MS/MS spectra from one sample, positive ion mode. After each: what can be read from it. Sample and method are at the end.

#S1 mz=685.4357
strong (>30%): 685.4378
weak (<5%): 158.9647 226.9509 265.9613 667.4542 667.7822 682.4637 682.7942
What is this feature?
Ion formula C42H63NaO4P+; adduct and structure open. Another ion of the same compound would help confirm this. Retention 11.3 min.

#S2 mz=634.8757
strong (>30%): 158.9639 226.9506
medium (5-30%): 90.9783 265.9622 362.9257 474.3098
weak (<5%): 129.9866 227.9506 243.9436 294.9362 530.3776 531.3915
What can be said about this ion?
Reads as inorganic or metal-containing ion. (p = 0.80). Retention 10.7 min.

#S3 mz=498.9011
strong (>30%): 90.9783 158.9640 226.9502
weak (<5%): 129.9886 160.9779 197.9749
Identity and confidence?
Reads as salt cluster ion (C7H3O10F6Na6+). (p = 0.96). Retention 11.1 min.

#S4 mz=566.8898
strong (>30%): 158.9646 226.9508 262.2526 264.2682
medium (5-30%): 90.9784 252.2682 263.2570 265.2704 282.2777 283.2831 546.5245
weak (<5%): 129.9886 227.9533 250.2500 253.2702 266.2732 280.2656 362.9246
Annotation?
Reads as inorganic or metal-containing ion. A better scan would help confirm this. (p = 0.65). Retention 10.9 min.

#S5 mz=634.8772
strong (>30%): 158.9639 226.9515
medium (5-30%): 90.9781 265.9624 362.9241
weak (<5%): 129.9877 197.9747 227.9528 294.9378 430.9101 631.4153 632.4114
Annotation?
Reads as inorganic or metal-containing ion. (p = 0.80). Retention 11.2 min.

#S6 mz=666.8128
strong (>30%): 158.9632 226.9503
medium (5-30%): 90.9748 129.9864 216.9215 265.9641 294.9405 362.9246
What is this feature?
Reads as inorganic or metal-containing ion. (p = 0.80). Retention 11.2 min.

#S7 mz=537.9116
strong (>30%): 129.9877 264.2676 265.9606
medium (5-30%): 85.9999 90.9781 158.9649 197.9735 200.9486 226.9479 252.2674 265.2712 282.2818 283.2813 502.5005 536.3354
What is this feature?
Reads as inorganic or metal-containing ion. A better scan would help confirm this. (p = 0.78). Retention 11.0 min.

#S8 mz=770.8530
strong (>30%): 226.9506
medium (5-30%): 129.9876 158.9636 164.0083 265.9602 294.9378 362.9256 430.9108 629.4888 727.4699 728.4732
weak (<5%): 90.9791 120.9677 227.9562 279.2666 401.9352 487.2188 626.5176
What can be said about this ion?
Reads as salt cluster ion (C11H7O18F6Na10+). A better scan would help confirm this. (p = 0.88). Retention 11.2 min.

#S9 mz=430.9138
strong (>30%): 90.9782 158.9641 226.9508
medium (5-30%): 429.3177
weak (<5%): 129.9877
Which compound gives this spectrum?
Reads as salt cluster ion (C6H6O12Na7+). (p = 0.84). Retention 11.1 min.

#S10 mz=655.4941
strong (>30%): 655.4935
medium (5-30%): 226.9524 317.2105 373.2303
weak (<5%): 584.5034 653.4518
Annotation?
Tentative composition C41H67O6+. Retention 10.5 min.

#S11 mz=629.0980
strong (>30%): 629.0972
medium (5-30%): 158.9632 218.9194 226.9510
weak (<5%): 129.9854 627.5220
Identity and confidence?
Reads as inorganic or metal-containing ion. (p = 0.80). Retention 10.7 min.

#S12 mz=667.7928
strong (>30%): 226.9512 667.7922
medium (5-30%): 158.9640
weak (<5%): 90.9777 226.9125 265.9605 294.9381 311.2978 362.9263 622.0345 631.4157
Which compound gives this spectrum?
Reads as inorganic or metal-containing ion. (p = 0.80). Retention 11.2 min.

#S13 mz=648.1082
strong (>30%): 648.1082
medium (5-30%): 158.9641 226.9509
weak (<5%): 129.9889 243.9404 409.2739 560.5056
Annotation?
Reads as inorganic or metal-containing ion. (p = 0.80). Retention 10.9 min.

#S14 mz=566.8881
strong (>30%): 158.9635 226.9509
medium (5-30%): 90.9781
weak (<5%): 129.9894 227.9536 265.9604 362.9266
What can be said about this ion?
Reads as inorganic or metal-containing ion. (p = 0.80). Retention 11.4 min.

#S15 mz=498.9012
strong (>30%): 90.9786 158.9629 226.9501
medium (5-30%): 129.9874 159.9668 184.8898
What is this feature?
Reads as salt cluster ion (C7H3O10F6Na6+). (p = 0.96). Retention 10.7 min.

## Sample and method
Source: Mus musculus
Mass spectrometer: impact
Preparation in this study: Tissue extracts analysed by C18 reversed-phase UHPLC on a Bruker maXis Impact, positive polarity LC-MS/MS.
Method: C18 RP-UHPLC positive maXis Impact
Treatment: Candida colonization
Material: cervix
Tags: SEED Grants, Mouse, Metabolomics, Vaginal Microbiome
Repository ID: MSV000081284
